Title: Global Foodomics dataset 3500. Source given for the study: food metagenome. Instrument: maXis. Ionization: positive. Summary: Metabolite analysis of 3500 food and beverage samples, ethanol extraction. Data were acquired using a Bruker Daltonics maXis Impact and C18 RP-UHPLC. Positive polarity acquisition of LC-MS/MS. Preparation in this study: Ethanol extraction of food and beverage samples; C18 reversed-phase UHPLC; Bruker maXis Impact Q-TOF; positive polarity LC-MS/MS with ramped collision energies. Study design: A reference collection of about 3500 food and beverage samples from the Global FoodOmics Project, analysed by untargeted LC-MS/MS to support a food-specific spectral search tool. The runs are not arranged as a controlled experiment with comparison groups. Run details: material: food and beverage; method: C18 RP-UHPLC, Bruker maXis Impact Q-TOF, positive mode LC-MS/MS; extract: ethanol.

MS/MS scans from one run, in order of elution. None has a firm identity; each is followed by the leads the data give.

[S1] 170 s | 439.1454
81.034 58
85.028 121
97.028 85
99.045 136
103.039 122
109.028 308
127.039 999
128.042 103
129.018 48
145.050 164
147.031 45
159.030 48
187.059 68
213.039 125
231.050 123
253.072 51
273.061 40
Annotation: C17H27O13+; most likely C17H26O13 as [M+H]+. No structure assigned. Class: Saccharolipids. (p = 0.82)

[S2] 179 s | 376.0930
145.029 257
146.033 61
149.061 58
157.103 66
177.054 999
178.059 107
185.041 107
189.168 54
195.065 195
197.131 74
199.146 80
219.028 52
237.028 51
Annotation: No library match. Formula candidates: C15H17F3N3O3S+ (score 0.63, explains 77%). Top candidate: [M+H]+ of C15H16F3N3O3S.

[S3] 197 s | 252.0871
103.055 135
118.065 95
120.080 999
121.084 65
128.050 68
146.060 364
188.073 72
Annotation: [M+H]+ of C12H13NO5; best candidate, uncertain: n-carboxyacetyl-d-phenylalanine, O=C(O)CC(=O)NC(Cc1ccccc1)C(=O)O. (p = 0.52).
Chance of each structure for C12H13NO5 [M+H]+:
- n-carboxyacetyl-d-phenylalanine, O=C(O)CC(=O)NC(Cc1ccccc1)C(=O)O (52%)
- something else (48%)

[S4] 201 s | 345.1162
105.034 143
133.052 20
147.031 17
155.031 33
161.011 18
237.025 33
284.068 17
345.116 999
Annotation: C13H22NaO9+; most likely C13H22O9 as [M+Na]+. No structure assigned. This ion alone may not settle the call. (p = 0.78)

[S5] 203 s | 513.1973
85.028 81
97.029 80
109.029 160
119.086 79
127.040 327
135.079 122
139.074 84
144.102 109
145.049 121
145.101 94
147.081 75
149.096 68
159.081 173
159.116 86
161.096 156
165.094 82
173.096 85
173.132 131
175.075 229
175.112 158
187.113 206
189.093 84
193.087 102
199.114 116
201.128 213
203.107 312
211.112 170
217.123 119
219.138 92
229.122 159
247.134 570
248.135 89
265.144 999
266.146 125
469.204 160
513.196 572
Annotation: C24H33O12+; most likely C24H32O12 as [M+H]+. No structure assigned. (p = 0.83)

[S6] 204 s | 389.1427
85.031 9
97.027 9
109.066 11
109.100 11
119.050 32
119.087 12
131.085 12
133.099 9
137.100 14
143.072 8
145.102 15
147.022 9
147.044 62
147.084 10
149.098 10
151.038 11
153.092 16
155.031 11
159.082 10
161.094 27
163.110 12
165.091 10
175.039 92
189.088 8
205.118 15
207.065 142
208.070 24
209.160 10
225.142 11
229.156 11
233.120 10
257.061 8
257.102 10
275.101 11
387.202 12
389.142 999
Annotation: C15H26NaO10+; most likely C15H26O10 as [M+Na]+. No structure assigned. This scan alone may not settle the call. (p = 0.73)

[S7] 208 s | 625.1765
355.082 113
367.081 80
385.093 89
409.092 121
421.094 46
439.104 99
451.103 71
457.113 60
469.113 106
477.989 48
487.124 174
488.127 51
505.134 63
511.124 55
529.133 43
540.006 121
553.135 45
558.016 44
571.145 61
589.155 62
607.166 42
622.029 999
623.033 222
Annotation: Composition C28H33O16+; not identified further. Some main peaks are unassigned, so the spectrum may be mixed.

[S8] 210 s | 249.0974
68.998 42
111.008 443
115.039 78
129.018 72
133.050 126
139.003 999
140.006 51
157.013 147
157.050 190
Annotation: C10H17O7+; most likely C10H16O7 as [M+H]+. No structure assigned. Some main peaks are unassigned, so the spectrum may be mixed.

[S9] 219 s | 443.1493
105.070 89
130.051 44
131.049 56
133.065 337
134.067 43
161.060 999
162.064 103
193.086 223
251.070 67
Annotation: C19H27N2O8S+; most likely C19H26N2O8S as [M+H]+. No structure assigned. Class: Carboxylic acids and derivatives. (p = 0.88).
Chance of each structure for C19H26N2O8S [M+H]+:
- N-gamma-glutamyl-S-sinapyl-cysteine, COc1cc(C=CCSCC(NC(=O)CCC(N)C(=O)O)C(=O)O)cc(OC)c1O (27%)
- something else (73%)

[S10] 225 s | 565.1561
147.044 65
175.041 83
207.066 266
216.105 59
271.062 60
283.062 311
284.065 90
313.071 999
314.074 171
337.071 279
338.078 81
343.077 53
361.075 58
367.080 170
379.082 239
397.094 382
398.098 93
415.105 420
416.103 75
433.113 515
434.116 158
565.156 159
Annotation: Tentatively O=c1cc(-c2ccc(O)cc2)oc2c(C3OC(CO)C(O)C(O)C3OC3OC(CO)C(O)C3O)c(O)cc(O)c12 or a related isomer (C26H28O14, [M+H]+). Class: Flavonoids. (p = 0.52).
Chance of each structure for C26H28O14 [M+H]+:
- Isovitexin 2''-O-arabinoside, O=c1cc(-c2ccc(O)cc2)oc2cc(O)c(C3OC(CO)C(O)C(O)C3OC3OCC(O)C(O)C3O)c(O)c12 (10%)
- O=c1cc(-c2ccc(O)cc2)oc2c(C3OC(CO)C(O)C(O)C3OC3OCC(O)C(O)C3O)c(O)cc(O)c12 (6%)
- O=c1cc(-c2ccc(O)cc2)oc2c(C3OC(CO)C(O)C(O)C3OC3OC(CO)C(O)C3O)c(O)cc(O)c12 (4%)
- something else (80%)

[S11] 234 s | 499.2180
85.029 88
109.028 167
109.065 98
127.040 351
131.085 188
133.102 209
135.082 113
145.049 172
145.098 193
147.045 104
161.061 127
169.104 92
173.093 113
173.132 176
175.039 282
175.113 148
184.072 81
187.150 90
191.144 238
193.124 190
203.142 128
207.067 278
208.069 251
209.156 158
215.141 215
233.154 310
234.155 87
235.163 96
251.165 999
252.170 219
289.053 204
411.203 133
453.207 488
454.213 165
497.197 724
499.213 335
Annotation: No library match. Formula: undetermined. Precursor loses C12H20O10 to 175.113. Small ions: 173.132 C13H17+, 131.085 C10H11+, 127.040 C6H7O3+.

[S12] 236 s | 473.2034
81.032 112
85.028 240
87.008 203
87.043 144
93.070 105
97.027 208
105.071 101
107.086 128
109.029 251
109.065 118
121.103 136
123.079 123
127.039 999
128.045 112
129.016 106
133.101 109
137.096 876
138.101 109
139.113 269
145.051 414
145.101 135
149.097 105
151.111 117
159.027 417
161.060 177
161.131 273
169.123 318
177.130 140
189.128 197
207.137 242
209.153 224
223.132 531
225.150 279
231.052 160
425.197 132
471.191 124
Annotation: Best ion formula, uncertain: C22H33O11+. (p = 0.70).
Chance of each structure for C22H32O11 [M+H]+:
- CC1=CC(=O)CC(C)(C)C1C1OC1C(C)OC1OC(COC(=O)CC(=O)O)C(O)C(O)C1O (in silico) (15%)
- something else (85%)

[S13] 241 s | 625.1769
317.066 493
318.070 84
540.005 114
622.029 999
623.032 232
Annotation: Composition C28H33O16+; not identified further. Some main peaks are unassigned, so the spectrum may be mixed.

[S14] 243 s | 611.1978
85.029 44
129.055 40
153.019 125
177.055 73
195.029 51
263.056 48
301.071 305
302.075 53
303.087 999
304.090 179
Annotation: Tentatively Hesperidin, COc1ccc(C2CC(=O)c3c(O)cc(OC4OC(COC5OC(C)C(O)C(O)C5O)C(O)C(O)C4O)cc3O2)cc1O or a related isomer (C28H34O15, [M+H]+). Class: Flavonoids. (p = 0.52).
Chance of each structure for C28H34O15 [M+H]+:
- Hesperidin, COc1ccc(C2CC(=O)c3c(O)cc(OC4OC(COC5OC(C)C(O)C(O)C5O)C(O)C(O)C4O)cc3O2)cc1O (52%)
- Neohesperidin, COc1ccc(C2CC(=O)c3c(O)cc(OC4OC(CO)C(O)C(O)C4OC4OC(C)C(O)C(O)C4O)cc3O2)cc1O (15%)
- something else (33%)

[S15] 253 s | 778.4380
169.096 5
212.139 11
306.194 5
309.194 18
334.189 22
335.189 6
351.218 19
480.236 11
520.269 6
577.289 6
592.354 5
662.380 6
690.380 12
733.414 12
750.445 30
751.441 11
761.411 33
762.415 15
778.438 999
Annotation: C38H56N11O7+; most likely C38H55N11O7 as [M+H]+. No structure assigned. Class: Carboxylic acids and derivatives. (p = 0.82)

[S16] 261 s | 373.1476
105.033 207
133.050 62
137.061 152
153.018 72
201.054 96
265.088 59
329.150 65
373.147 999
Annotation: C15H26NaO9+; most likely C15H26O9 as [M+Na]+. No structure assigned. Class: Fatty Acyls. This scan alone may not settle the call. (p = 0.90).
Chance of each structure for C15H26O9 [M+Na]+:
- CCCCCCOC1OC(COC(=O)CC(=O)O)C(O)C(O)C1O (in silico) (16%)
- something else (84%)
